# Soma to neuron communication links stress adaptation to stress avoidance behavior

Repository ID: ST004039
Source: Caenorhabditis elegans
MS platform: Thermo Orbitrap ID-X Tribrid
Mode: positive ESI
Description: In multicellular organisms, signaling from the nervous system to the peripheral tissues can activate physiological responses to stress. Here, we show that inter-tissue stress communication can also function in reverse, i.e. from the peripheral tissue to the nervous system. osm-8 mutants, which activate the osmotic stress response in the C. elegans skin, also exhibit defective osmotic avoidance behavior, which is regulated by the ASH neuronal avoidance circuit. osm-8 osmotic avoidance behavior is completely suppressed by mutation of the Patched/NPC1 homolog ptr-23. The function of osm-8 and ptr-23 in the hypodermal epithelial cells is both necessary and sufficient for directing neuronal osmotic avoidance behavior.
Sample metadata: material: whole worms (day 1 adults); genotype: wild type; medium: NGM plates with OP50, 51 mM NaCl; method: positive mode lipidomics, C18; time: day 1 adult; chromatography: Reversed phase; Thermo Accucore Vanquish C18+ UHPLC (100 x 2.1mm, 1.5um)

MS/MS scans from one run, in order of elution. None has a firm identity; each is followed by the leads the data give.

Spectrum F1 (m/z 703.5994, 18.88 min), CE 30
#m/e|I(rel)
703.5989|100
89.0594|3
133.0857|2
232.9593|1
Ion formula probably C43H84KO4+. This ion alone may not settle the call. Confidence 0.77.

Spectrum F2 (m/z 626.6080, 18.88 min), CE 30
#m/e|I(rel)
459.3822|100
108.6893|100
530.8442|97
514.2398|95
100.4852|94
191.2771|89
Ion formula probably C39H80NO4+. Some main peaks are unassigned, so the spectrum may be mixed.

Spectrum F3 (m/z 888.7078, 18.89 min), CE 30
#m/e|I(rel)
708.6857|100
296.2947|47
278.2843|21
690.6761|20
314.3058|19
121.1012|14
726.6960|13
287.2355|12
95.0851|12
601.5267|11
Ion formula probably C57H94NO6+. This scan alone may not settle the call. Confidence 0.72. The spectrum may be mixed.
Fragment ions: 95.0851 = C7H11+ | 121.1012 = C9H13+ | 278.2843 = C19H36N+ | 287.2355 = C20H31O+ | 296.2947 = C19H38NO+ | 690.6761 = C45H88NO3+ (loss of C12H6O3)

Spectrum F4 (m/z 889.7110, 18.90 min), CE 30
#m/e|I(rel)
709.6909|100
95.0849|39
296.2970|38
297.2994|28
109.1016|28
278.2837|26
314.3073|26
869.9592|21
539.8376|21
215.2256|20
Ion formula probably C57H94NO6+. The selected precursor is its M+1 isotope peak. The spectrum may be mixed.

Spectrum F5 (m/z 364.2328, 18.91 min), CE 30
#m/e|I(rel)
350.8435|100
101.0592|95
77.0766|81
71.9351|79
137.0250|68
Ion formula probably C17H34NO7+. This ion alone may not settle the call. Some main peaks are unassigned, so the spectrum may be mixed.

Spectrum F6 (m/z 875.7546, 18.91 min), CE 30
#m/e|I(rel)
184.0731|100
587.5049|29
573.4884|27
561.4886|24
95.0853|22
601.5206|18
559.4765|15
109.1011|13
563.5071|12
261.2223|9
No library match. Formula: undetermined. Low-mass fragments fit 109.1011 C8H13+, 95.0853 C7H11+.

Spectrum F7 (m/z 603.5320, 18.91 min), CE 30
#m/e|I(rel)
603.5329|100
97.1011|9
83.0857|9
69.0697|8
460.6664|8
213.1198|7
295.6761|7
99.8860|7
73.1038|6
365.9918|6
Ion formula probably C37H72NaO4+. This ion alone may not settle the call.

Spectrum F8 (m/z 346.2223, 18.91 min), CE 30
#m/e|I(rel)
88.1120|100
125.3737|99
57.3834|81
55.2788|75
Ion formula probably C17H32NO6+. This scan alone may not settle the call. Some main peaks are unassigned, so the spectrum may be mixed.
